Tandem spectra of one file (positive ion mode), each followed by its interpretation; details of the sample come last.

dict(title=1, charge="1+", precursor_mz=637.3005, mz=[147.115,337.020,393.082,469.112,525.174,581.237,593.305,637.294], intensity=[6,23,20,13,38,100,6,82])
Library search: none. Formula: undetermined. Mass differences fit C4H8 to 581.237. By mass alone: 147.115 C11H15+. Elutes at 10.6 min.

dict(title=2, charge="1+", precursor_mz=452.3331, mz=[133.084,138.126,174.074,198.146,239.146,248.234,308.255,374.301,392.311,434.322,452.332], intensity=[5,4,10,29,38,17,51,4,100,37,69], assignment=["","C9H16N+","C7H12NO4+","C11H20NO2+","","C17H30N+","C19H34NO2+","C24H40NO2+ (C2H6O3 lost)","C24H42NO3+ (C2H4O2 lost)","C26H44NO4+ (H2O lost)","C26H46NO5+ (precursor)"])
C26H46NO5+; most likely C26H45NO5 as [M+H]+. No structure assigned. Estimated probability 0.86. Elutes at 10.9 min.

dict(title=3, charge="1+", precursor_mz=331.2810, mz=[121.100,123.115,131.084,133.100,137.094,145.099,147.115,171.115,239.176,239.234,253.191,271.165,271.202,281.187,299.160,299.196,313.212,313.270], intensity=[15,19,10,13,10,12,9,10,9,26,9,9,20,12,9,32,12,100], assignment=["C9H13+","C9H15+","C10H11+","C10H13+","C9H13O+","C11H13+","C11H15+","","","C16H31O+ (C3H8O3 lost)","","","","","","","","C19H37O3+ (H2O lost)"])
Tentatively the lipid MG 16:0 (C19H38O4, [M+H]+). Estimated probability 0.55. Elutes at 10.2 min.

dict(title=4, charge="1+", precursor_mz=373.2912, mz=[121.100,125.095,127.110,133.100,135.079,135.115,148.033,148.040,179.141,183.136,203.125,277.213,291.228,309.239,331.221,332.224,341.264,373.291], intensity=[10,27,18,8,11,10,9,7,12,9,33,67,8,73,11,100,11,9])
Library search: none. Formula: undetermined. Mass differences fit CH4O to 341.264. By mass alone: 135.115 C10H15+, 135.079 C9H11O+, 133.100 C10H13+, 127.110 C8H15O+, 125.095 C8H13O+, 121.100 C9H13+. Elutes at 10.4 min.

dict(title=5, charge="1+", precursor_mz=338.3383, mz=[121.100,123.115,125.095,128.105,135.115,139.110,142.121,149.131,156.136,163.146,177.162,183.136,205.193,212.198,296.291,303.301,321.311,338.338], intensity=[11,5,5,7,14,7,4,12,4,7,6,4,3,3,4,28,33,100], assignment=["C9H13+","C9H15+","C8H13O+","C7H14NO+","C10H15+","C9H15O+","C8H16NO+","C11H17+","C9H18NO+","C12H19+","C13H21+","","","C13H26NO+","C19H38NO+ (C3H6 lost)","C22H39+ (H2O + NH3 lost)","C22H41O+ (NH3 lost)","C22H44NO+ (precursor)"])
Tentatively the lipid FA 22:1 amide (C22H43NO, [M+H]+). Estimated probability 0.54. Elutes at 10.7 min.

dict(title=6, charge="1+", precursor_mz=637.2971, mz=[148.017,148.023,148.029,148.036,148.042,148.048,293.168,343.185,535.267,545.249,563.259,573.246,577.278,578.279,598.172,601.403,605.270,637.296], intensity=[4,6,6,12,7,7,5,3,8,68,6,15,4,5,3,5,44,100], assignment=["","C4H6NO5+","","","","C7H6N3O+","C12H25N2O6+","","C35H37NO4+•","C34H33N4O3+ (C3H8O3 lost)","C34H35N4O4+ (C3H6O2 lost)","","","","","","C36H37N4O5+ (CH4O lost)","C37H41N4O6+ (precursor)"])
C37H41N4O6+; most likely C37H40N4O6 as [M+H]+. No structure assigned. Likely class: Tetrapyrroles and derivatives. A better scan would help confirm this. Estimated probability 0.88. Elutes at 11.6 min.
Chance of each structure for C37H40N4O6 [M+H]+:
- C=Cc1c(C)c2cc3nc(c(CC(=O)OC)c4nc(cc5[nH]c(cc1[nH]2)c(C)c5CC)C(C)=C4C(=O)OC)C(=CCC(=O)OC)C3C 0.21
- C=Cc1c(C)c2cc3nc(c(CCC(=O)OC)c4nc(cc5[nH]c(cc1[nH]2)c(C)c5CC)C(C)=C4C(=O)OC)C(CCC(=O)O)=C3C 0.03
- not listed 0.76

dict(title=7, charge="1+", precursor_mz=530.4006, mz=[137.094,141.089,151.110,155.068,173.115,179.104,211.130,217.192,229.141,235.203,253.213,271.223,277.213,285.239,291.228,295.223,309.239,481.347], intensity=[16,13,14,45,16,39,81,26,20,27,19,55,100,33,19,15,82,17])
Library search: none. Formula candidates: C29H56NO7+, score 0.80. Under C29H56NO7+: peaks explained: 481.347 C28H49O6+, 309.239 C19H33O3+, 295.223 C18H31O3+, 291.228 C19H31O2+, 285.239 C17H33O3+, 277.213 C18H29O2+, 271.223 C16H31O3+, 253.213 C16H29O2+, 235.203 C16H27O+, 229.141 C12H21O4+, 217.192 C16H25+, 211.130 C12H19O3+, 179.104 C11H15O2+, 173.115 C9H17O3+, 155.068 C8H11O3+, 151.110 C10H15O+, 141.089 C8H13O2+, 137.094 C9H13O+. Elutes at 11.2 min.

dict(title=8, charge="1+", precursor_mz=319.2811, mz=[130.085,133.084,151.095,287.197], intensity=[4,51,100,5], assignment=["","","C6H15O4+",""])
C18H39O4+; most likely C18H38O4 as [M+H]+. No structure assigned. Estimated probability 0.90. Elutes at 10.5 min.
Chance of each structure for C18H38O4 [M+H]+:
- Triethylene Glycol Monododecyl Ether, CCCCCCCCCCCCOCCOCCOCCO 0.30
- not listed 0.70

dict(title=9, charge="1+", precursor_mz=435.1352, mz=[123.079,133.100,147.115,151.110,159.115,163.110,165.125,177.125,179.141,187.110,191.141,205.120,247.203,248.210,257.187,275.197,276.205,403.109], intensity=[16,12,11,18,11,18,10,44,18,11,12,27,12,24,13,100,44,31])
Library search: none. Formula candidates: C20H28BrN4O2+, score 0.11. Mass differences fit CH4O to 403.109. By mass alone: 165.125 C11H17O+, 163.110 C11H15O+, 159.115 C12H15+, 151.110 C10H15O+, 147.115 C11H15+, 133.100 C10H13+, 123.079 C8H11O+. Elutes at 10.8 min.

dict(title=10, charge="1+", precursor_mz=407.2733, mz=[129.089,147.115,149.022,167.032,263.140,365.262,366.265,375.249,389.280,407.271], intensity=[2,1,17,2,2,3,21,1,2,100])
Ion formula probably C22H40NaO5+. Another ion of the same compound would help confirm this. Elutes at 10.6 min.

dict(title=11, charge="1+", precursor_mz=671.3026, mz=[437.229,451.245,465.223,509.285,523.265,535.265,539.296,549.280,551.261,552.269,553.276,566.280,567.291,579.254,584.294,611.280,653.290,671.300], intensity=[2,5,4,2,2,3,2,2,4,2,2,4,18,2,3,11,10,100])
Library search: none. Formula candidates: C33H51O12S+, score 0.19; C36H48ClN2O8+, score 0.11; C40H44N2NaO6+, score 0.09. Mass differences fit H2O to 653.290, C2H4O2 to 611.280. Elutes at 10.9 min.

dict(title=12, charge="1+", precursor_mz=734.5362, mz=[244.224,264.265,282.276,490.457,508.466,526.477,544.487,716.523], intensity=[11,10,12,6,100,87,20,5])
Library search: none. Formula candidates: C39H76NO11+, score 0.41; C38H77N3O8P+, score 0.09. Elutes at 11.5 min.

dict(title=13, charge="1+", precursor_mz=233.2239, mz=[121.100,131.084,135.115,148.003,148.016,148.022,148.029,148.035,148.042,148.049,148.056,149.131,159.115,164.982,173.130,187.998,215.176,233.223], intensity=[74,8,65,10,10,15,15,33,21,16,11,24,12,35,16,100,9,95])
Ion formula probably C17H29+. Possibly formed in the source. Elutes at 10.7 min.

dict(title=14, charge="1+", precursor_mz=187.1309, mz=[123.079,131.084,145.099,146.058,155.105,159.115,187.130], intensity=[100,7,7,10,10,8,9], assignment=["C8H11O+ (C2H8O2 lost)","","","","C9H15O2+ (CH4O lost)","","C10H19O3+ (precursor)"])
C10H19O3+; most likely C10H18O3 as [M+H]+. No structure assigned. Estimated probability 0.72. Elutes at 10.6 min.

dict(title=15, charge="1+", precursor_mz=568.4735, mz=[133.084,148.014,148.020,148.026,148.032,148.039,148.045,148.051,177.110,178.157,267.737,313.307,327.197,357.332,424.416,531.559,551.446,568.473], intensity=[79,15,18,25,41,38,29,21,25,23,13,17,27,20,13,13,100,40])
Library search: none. Formula: undetermined. Mass differences fit NH3 to 551.446. By mass alone: 133.084 C6H13O3+. Possible markers: 133.084 (polyethylene glycol unit). Elutes at 11.8 min.

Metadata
Acquired on: Orbitrap Fusion
Preparation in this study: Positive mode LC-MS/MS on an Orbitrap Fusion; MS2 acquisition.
Method: positive mode, MS2, Orbitrap Fusion
Dataset: DOM Interlab-LCMS 2021 - lab20
Tags: Marine DOM, algal extracts, interlab study
Repository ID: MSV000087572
